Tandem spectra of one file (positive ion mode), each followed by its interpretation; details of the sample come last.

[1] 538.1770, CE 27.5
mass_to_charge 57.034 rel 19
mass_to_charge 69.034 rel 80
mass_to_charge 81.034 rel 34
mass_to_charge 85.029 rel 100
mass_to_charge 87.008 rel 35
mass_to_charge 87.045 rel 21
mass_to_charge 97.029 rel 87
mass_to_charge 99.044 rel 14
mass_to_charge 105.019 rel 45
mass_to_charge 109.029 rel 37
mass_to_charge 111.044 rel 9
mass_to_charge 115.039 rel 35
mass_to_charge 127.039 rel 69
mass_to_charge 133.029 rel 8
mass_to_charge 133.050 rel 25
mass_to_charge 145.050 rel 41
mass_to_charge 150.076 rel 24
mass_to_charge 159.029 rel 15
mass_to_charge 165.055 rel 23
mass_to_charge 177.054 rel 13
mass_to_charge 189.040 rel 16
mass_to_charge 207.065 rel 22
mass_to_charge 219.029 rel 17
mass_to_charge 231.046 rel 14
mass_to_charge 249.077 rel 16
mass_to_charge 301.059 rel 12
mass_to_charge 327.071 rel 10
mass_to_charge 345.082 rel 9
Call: Ion formula probably C21H32NO15+. Estimated probability 0.89.
Peak formulas, by exact mass: 57.034 C3H5O+; 69.034 C4H5O+; 81.034 C5H5O+; 85.029 C4H5O2+; 87.008 C3H3O3+; 87.045 C4H7O2+; 97.029 C5H5O2+; 99.044 C5H7O2+; 105.019 C3H5O4+; 109.029 C6H5O2+; 111.044 C6H7O2+; 115.039 C5H7O3+; 127.039 C6H7O3+; 133.029 C8H5O2+; 133.050 C5H9O4+; 145.050 C6H9O4+; 150.076 C5H12NO4+; 159.029 C6H7O5+; 165.055 C9H9O3+; 177.054 C10H9O3+; 189.040 C7H9O6+; 207.065 C11H11O4+; 219.029 C11H7O5+; 327.071 C14H15O9+; 345.082 C14H17O10+ loss of C7H15NO5

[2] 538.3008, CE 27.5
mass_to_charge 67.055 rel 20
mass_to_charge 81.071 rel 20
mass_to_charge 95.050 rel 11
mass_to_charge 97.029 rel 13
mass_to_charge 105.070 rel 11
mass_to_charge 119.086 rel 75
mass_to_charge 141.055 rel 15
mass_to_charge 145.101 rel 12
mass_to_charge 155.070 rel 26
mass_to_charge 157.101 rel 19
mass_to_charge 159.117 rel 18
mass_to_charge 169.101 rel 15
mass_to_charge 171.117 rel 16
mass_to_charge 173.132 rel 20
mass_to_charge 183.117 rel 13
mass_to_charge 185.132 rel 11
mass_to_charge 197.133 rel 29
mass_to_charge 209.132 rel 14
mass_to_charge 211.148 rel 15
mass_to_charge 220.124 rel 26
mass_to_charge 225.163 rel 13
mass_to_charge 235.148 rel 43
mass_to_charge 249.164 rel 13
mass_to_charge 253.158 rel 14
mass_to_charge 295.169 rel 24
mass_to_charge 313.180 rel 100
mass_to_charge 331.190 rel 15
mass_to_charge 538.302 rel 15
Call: Tentatively Scutebata E, CC(=O)OC1C(OC(C)=O)C2(C)OC3(CCC2(C)C2C(OC(=O)C(C)C)CC=C(C)C12C)COC(=O)C3 or a related isomer (C28H40O9, [M+NH4]+). Estimated probability 0.50.
Chance of each structure for C28H40O9 [M+NH4]+: Scutebata E, CC(=O)OC1C(OC(C)=O)C2(C)OC3(CCC2(C)C2C(OC(=O)C(C)C)CC=C(C)C12C)COC(=O)C3 10%; none of these 90%
Peak formulas, by exact mass: 67.055 C5H7+; 81.071 C6H9+; 95.050 C6H7O+; 97.029 C5H5O2+; 105.070 C8H9+; 119.086 C9H11+; 141.055 C7H9O3+; 145.101 C11H13+; 155.070 C8H11O3+; 157.101 C12H13+; 159.117 C12H15+; 169.101 C13H13+; 171.117 C13H15+; 173.132 C13H17+; 183.117 C14H15+; 185.132 C14H17+; 197.133 C15H17+; 209.132 C16H17+; 211.148 C16H19+; 220.124 C17H16+•; 225.163 C17H21+; 235.148 C18H19+; 249.164 C19H21+; 253.158 C18H21O+; 295.169 C20H23O2+; 313.180 C20H25O3+; 538.302 C28H44NO9+ precursor

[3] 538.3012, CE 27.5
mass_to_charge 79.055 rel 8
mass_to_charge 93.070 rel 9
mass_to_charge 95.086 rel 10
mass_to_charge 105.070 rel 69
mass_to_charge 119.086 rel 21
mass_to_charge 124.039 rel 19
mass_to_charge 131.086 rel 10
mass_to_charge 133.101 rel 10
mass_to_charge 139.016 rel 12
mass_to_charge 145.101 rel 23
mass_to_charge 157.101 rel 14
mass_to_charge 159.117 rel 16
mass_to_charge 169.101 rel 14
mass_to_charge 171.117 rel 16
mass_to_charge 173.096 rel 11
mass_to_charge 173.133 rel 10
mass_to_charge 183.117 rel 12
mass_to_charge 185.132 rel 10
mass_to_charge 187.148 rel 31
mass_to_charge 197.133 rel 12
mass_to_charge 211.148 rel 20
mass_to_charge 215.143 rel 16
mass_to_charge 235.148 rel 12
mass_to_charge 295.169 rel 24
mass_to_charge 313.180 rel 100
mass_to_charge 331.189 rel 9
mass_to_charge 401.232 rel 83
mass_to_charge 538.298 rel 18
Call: Ion C28H44NO9+, likely [M+NH4]+ of C28H40O9; structure open. Estimated probability 0.80.
Chance of each structure for C28H40O9 [M+NH4]+: Scutebata E, CC(=O)OC1C(OC(C)=O)C2(C)OC3(CCC2(C)C2C(OC(=O)C(C)C)CC=C(C)C12C)COC(=O)C3 38%; CC(=O)OC1C(OC(=O)C(C)C)C(C)(O)C(C)(C(CC2=CC(=O)OC2)OC(C)=O)C2CCC=C(C)C12C 9%; Ajubractin B, CC(=O)OCC12C(OC(C)=O)CC(C)C(C)(C3CC4C=COC4O3)C1CCC(OC(=O)C(C)C)C21CO1 3%; none of these 50%
Peak formulas, by exact mass: 79.055 C6H7+; 93.070 C7H9+; 95.086 C7H11+; 105.070 C8H9+; 119.086 C9H11+; 131.086 C10H11+; 133.101 C10H13+; 145.101 C11H13+; 157.101 C12H13+; 159.117 C12H15+; 169.101 C13H13+; 171.117 C13H15+; 173.096 C12H13O+; 173.133 C13H17+; 183.117 C14H15+; 185.132 C14H17+; 187.148 C14H19+; 197.133 C15H17+; 211.148 C16H19+; 215.143 C15H19O+; 235.148 C18H19+; 295.169 C20H23O2+; 313.180 C20H25O3+; 401.232 C24H33O5+ loss of C4H11NO4; 538.298 C28H44NO9+ precursor

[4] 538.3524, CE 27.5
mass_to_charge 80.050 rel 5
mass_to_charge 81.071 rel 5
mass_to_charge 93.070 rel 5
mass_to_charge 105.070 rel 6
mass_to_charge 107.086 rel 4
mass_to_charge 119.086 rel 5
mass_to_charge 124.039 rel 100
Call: Candidate ion formulas, none certain: C33H48NO5+ (86% of fragment height). Under C33H48NO5+: peaks explained: 124.039 C6H6NO2+, 119.086 C9H11+, 107.086 C8H11+, 105.070 C8H9+, 93.070 C7H9+, 81.071 C6H9+, 80.050 C5H6N+.

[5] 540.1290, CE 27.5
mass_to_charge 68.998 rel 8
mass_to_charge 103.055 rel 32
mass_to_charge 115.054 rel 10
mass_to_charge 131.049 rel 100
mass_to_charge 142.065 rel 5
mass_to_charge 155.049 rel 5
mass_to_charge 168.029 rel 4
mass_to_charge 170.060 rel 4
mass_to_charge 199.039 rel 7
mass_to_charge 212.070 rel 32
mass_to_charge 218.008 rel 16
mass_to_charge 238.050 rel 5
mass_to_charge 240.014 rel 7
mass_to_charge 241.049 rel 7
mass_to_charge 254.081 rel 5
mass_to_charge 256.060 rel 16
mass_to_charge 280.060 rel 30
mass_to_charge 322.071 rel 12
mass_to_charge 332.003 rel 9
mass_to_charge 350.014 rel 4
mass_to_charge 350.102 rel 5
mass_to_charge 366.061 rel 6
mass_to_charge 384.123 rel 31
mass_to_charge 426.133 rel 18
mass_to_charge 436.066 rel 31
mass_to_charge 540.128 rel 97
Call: Ion C30H22NO9+, likely [M+H]+ of C30H21NO9; structure open. Estimated probability 0.84.
Peak formulas, by exact mass: 68.998 C3HO2+; 103.055 C8H7+; 115.054 C9H7+; 131.049 C9H7O+; 142.065 C10H8N+; 155.049 C11H7O+; 168.029 C7H6NO4+; 170.060 C11H8NO+; 199.039 C12H7O3+; 212.070 C13H10NO2+; 238.050 C14H8NO3+; 240.014 C9H6NO7+; 241.049 C14H9O4+; 254.081 C15H12NO3+; 256.060 C14H10NO4+; 280.060 C16H10NO4+; 322.071 C18H12NO5+; 350.102 C20H16NO5+ loss of C10H6O4; 366.061 C19H12NO7+ loss of C11H10O2; 384.123 C24H18NO4+ loss of C6H4O5; 426.133 C26H20NO5+ loss of C4H2O4; 436.066 C22H14NO9+ loss of C8H8; 540.128 C30H22NO9+ precursor

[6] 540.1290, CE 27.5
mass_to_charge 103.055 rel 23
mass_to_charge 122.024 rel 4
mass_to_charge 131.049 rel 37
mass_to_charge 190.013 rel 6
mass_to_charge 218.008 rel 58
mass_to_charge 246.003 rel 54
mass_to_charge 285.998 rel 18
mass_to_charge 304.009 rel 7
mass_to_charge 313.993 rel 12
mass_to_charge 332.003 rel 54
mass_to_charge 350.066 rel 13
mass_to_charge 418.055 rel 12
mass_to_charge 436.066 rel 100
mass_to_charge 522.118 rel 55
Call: Ion formula probably C30H22NO9+. Estimated probability 0.60.
Peak formulas, by exact mass: 103.055 C8H7+; 122.024 C6H4NO2+; 131.049 C9H7O+; 350.066 C19H12NO6+ loss of C11H10O3; 418.055 C22H12NO8+ loss of C8H10O; 436.066 C22H14NO9+ loss of C8H8; 522.118 C30H20NO8+ loss of H2O

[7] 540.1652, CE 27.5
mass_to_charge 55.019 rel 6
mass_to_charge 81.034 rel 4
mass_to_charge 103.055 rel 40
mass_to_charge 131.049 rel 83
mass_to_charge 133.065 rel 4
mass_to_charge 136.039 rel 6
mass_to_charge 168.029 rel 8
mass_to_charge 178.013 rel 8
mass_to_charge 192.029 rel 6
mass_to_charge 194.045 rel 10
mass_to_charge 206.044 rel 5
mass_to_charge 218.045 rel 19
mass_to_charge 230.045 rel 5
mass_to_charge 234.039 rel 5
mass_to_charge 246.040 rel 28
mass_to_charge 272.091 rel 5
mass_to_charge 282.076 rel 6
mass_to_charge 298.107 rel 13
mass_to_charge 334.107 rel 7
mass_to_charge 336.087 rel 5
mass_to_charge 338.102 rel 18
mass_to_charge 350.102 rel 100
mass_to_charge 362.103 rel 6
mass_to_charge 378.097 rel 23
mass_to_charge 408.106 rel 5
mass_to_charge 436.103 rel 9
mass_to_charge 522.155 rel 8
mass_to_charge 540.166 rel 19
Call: Candidate ion formulas, none certain: C31H26NO8+ (94% of fragment height); C23H30N3O10S+ (97% of fragment height). Top candidate: [M+H]+ of C31H25NO8. Under C31H26NO8+: assigned ions: 522.155 C31H24NO7+, 436.103 C23H18NO8+, 378.097 C21H16NO6+, 362.103 C21H16NO5+, 350.102 C20H16NO5+, 338.102 C19H16NO5+, 336.087 C19H14NO5+, 334.107 C20H16NO4+, 298.107 C17H16NO4+, 282.076 C16H12NO4+, 246.040 C12H8NO5+, 234.039 C11H8NO5+, 230.045 C12H8NO4+, 218.045 C11H8NO4+, 206.044 C10H8NO4+, 194.045 C9H8NO4+, 192.029 C9H6NO4+, 168.029 C7H6NO4+, 136.039 C7H6NO2+, 133.065 C9H9O+, 131.049 C9H7O+, 103.055 C8H7+, 81.034 C5H5O+, 55.019 C3H3O+.

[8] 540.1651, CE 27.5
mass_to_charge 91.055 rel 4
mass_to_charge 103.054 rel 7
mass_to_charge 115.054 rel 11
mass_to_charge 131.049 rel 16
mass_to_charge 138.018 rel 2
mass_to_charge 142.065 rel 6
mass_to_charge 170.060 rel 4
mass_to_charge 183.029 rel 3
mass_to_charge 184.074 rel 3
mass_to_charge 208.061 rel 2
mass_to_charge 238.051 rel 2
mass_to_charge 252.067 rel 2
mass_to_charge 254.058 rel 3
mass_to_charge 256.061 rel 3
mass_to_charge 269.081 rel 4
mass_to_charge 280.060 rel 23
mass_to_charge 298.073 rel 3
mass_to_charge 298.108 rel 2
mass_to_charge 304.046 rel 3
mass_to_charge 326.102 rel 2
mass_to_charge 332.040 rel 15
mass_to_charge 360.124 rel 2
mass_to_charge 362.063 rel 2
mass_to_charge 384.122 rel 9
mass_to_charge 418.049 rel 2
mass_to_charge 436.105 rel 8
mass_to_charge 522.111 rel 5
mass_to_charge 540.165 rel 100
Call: Candidate ion formulas, none certain: C31H26NO8+ (89% of fragment height). Top candidate: [M+H]+ of C31H25NO8. Under C31H26NO8+: assigned ions: 436.105 C23H18NO8+, 360.124 C22H18NO4+, 332.040 C15H10NO8+, 326.102 C18H16NO5+, 304.046 C14H10NO7+, 298.108 C17H16NO4+, 280.060 C16H10NO4+, 269.081 C16H13O4+, 256.061 C14H10NO4+, 252.067 C15H10NO3+, 238.051 C14H8NO3+, 208.061 C10H10NO4+, 183.029 C8H7O5+, 170.060 C11H8NO+, 142.065 C10H8N+, 138.018 C6H4NO3+, 131.049 C9H7O+, 115.054 C9H7+, 103.054 C8H7+, 91.055 C7H7+.

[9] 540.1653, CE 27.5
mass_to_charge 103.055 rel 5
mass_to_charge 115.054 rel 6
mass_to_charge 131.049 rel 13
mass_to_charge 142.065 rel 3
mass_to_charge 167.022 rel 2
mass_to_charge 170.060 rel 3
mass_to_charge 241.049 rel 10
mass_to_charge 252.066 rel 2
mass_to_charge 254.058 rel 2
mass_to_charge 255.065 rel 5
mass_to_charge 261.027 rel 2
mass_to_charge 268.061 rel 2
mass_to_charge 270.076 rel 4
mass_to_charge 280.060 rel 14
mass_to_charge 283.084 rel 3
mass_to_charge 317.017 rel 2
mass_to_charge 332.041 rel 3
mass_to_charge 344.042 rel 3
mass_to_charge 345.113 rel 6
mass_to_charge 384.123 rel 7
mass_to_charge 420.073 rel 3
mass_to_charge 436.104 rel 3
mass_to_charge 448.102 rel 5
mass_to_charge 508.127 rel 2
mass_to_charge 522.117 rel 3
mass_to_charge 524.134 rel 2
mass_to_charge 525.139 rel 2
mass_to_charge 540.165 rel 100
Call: Candidate ion formulas, none certain: C31H26NO8+ (88% of fragment height). Top candidate: [M+H]+ of C31H25NO8. Under C31H26NO8+: peaks explained: 524.134 C30H22NO8+, 448.102 C24H18NO8+, 436.104 C23H18NO8+, 420.073 C22H14NO8+, 384.123 C24H18NO4+, 345.113 C22H17O4+, 332.041 C15H10NO8+, 280.060 C16H10NO4+, 270.076 C15H12NO4+, 268.061 C15H10NO4+, 255.065 C15H11O4+, 252.066 C15H10NO3+, 241.049 C14H9O4+, 170.060 C11H8NO+, 142.065 C10H8N+, 131.049 C9H7O+, 115.054 C9H7+, 103.055 C8H7+.

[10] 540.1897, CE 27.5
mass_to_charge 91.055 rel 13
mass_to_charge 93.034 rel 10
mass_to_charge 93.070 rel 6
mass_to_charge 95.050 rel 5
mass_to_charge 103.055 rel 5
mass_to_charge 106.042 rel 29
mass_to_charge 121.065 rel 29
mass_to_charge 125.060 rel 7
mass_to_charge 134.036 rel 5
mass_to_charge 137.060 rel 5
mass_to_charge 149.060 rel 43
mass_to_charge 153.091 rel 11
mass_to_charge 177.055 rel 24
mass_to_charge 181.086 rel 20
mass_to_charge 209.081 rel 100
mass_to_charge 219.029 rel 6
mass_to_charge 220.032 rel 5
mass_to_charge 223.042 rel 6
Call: Candidate ion formulas, none certain: C25H34NO10S+ (100% of fragment height); C19H35NNaO15+ (100% of fragment height). Fragments with one fitting formula: 125.060 C7H9O2+, 121.065 C8H9O+, 95.050 C6H7O+, 93.070 C7H9+, 93.034 C6H5O+, 91.055 C7H7+.

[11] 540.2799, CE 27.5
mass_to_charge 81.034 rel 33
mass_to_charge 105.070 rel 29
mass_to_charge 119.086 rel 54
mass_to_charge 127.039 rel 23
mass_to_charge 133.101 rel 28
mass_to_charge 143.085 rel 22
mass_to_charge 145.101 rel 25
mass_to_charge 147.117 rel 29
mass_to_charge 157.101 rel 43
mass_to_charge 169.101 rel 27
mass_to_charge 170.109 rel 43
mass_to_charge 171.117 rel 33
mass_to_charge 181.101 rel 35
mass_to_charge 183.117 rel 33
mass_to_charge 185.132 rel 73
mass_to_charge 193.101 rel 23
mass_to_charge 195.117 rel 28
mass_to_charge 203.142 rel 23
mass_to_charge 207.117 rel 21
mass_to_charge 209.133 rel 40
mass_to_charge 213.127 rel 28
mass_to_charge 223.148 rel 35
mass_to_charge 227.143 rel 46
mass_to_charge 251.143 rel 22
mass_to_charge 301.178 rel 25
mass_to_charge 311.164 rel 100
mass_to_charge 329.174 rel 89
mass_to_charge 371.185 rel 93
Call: Ion C27H42NO10+, likely [M+NH4]+ of C27H38O10; structure open. Estimated probability 0.99.
Peak formulas, by exact mass: 81.034 C5H5O+; 105.070 C8H9+; 119.086 C9H11+; 127.039 C6H7O3+; 133.101 C10H13+; 143.085 C11H11+; 145.101 C11H13+; 147.117 C11H15+; 157.101 C12H13+; 169.101 C13H13+; 170.109 C13H14+•; 171.117 C13H15+; 181.101 C14H13+; 183.117 C14H15+; 185.132 C14H17+; 193.101 C15H13+; 195.117 C15H15+; 203.142 C14H19O+; 207.117 C16H15+; 209.133 C16H17+; 213.127 C15H17O+; 223.148 C17H19+; 227.143 C16H19O+; 251.143 C18H19O+; 329.174 C20H25O4+

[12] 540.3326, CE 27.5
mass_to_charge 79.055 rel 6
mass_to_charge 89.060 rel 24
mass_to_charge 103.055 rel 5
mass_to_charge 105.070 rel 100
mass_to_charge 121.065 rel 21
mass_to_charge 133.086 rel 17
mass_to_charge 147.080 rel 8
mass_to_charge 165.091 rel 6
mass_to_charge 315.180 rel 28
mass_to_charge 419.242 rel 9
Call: Fragments with one fitting formula: 147.080 C10H11O+, 133.086 C6H13O3+, 121.065 C8H9O+, 105.070 C8H9+, 89.060 C4H9O2+, 79.055 C6H7+.

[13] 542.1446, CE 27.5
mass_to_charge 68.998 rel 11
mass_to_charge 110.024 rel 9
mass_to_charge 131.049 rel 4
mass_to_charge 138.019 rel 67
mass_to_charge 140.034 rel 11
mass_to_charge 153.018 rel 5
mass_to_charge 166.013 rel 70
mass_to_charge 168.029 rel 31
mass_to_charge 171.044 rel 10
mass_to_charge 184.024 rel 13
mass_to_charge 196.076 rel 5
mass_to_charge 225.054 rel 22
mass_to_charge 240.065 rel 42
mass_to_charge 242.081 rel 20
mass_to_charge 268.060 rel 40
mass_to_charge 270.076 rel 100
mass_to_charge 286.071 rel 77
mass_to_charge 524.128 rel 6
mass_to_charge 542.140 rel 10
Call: Candidate ion formulas, none certain: C30H24NO9+ (90% of fragment height). Under C30H24NO9+: fragment formulas: 286.071 C15H12NO5+, 270.076 C15H12NO4+, 268.060 C15H10NO4+, 242.081 C14H12NO3+, 240.065 C14H10NO3+, 225.054 C14H9O3+, 196.076 C13H10NO+, 184.024 C7H6NO5+, 171.044 C11H7O2+, 168.029 C7H6NO4+, 166.013 C7H4NO4+, 153.018 C7H5O4+, 140.034 C6H6NO3+, 138.019 C6H4NO3+, 131.049 C9H7O+, 110.024 C5H4NO2+, 68.998 C3HO2+.

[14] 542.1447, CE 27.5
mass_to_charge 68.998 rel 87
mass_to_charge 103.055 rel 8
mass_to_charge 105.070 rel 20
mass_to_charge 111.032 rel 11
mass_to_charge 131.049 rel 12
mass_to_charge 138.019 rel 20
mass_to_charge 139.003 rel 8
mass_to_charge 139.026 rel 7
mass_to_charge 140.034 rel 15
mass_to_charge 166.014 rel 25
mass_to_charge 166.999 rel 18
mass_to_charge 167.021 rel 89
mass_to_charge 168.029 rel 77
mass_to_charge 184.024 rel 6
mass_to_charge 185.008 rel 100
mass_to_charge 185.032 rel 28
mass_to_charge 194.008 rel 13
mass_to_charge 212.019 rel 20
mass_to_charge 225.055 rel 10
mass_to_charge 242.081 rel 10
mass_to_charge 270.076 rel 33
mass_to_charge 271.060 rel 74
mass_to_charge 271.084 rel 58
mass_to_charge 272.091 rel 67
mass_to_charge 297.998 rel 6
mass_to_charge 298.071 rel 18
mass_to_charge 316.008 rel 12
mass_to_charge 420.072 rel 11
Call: Ion formula probably C30H24NO9+. Estimated probability 0.59.
Peak formulas, by exact mass: 68.998 C3HO2+; 103.055 C8H7+; 105.070 C8H9+; 111.032 C5H5NO2+•; 131.049 C9H7O+; 138.019 C6H4NO3+; 140.034 C6H6NO3+; 166.014 C7H4NO4+; 167.021 C7H5NO4+•; 168.029 C7H6NO4+; 184.024 C7H6NO5+; 185.008 C7H5O6+; 185.032 C7H7NO5+•; 212.019 C8H6NO6+; 225.055 C14H9O3+; 242.081 C14H12NO3+; 270.076 C15H12NO4+; 271.060 C15H11O5+; 271.084 C15H13NO4+•; 272.091 C15H14NO4+; 298.071 C16H12NO5+; 420.072 C22H14NO8+ loss of C8H10O

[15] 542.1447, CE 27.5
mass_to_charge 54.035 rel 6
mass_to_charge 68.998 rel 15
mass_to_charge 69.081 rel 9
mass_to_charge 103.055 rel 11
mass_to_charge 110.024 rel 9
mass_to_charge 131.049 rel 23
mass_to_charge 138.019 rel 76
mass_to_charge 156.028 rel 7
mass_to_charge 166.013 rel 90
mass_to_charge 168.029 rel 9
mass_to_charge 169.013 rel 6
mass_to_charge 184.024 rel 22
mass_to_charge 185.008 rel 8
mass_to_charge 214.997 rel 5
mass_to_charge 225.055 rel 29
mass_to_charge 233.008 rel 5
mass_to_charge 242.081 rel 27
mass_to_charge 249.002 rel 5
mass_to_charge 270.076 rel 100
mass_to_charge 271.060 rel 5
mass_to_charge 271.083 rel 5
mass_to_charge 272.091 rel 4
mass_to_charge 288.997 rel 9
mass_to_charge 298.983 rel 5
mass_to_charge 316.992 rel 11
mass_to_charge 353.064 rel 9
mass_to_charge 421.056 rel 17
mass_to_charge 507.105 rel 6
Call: Candidate ion formulas, none certain: C30H24NO9+ (84% of fragment height). Under C30H24NO9+: assigned ions: 421.056 C22H13O9+, 272.091 C15H14NO4+, 271.060 C15H11O5+, 270.076 C15H12NO4+, 242.081 C14H12NO3+, 225.055 C14H9O3+, 185.008 C7H5O6+, 184.024 C7H6NO5+, 169.013 C7H5O5+, 168.029 C7H6NO4+, 166.013 C7H4NO4+, 156.028 C6H6NO4+, 138.019 C6H4NO3+, 131.049 C9H7O+, 110.024 C5H4NO2+, 103.055 C8H7+, 68.998 C3HO2+, 54.035 C3H4N+.

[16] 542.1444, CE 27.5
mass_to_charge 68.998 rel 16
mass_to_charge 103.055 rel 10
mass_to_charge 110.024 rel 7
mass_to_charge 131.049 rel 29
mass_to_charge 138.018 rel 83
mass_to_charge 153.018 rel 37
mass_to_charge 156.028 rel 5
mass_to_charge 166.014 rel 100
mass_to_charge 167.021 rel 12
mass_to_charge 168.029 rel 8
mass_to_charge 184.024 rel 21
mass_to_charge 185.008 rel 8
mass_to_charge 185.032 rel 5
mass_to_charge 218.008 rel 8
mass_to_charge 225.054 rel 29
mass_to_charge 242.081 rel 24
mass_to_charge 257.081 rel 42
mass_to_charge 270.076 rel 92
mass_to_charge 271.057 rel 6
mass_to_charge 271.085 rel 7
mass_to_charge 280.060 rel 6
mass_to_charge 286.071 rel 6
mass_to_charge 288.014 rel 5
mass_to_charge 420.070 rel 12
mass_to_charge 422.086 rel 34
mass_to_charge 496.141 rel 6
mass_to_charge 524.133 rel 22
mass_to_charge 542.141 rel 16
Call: Fragments with one fitting formula: 110.024 C5H4NO2+, 103.055 C8H7+.

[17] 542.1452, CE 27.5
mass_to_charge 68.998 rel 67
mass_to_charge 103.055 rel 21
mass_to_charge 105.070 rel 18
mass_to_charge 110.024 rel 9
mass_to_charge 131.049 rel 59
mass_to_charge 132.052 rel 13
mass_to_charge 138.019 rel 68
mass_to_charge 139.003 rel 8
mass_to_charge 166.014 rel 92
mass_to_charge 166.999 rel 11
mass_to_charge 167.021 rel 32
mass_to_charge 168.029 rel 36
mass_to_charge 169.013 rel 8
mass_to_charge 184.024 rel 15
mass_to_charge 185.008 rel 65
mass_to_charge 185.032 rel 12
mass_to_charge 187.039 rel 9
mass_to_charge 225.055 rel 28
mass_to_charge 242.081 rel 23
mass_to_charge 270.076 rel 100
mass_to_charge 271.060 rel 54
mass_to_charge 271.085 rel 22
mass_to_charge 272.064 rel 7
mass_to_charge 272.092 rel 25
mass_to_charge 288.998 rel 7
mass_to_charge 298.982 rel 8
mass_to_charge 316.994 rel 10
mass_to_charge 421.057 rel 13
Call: Fragments with one fitting formula: 110.024 C5H4NO2+, 105.070 C8H9+, 103.055 C8H7+.

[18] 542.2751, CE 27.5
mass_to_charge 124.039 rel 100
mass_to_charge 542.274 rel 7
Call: Ion formula probably C30H40NO8+. Estimated probability 0.86.
Peak formulas, by exact mass: 124.039 C6H6NO2+; 542.274 C30H40NO8+ precursor

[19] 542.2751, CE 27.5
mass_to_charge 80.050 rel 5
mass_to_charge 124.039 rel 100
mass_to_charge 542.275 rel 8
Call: Ion formula probably C30H40NO8+. Estimated probability 0.86.
Peak formulas, by exact mass: 80.050 C5H6N+; 124.039 C6H6NO2+; 542.275 C30H40NO8+ precursor

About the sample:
Organism listed for the study: Scutellaria barbata
MS platform: Q Exactive
Title: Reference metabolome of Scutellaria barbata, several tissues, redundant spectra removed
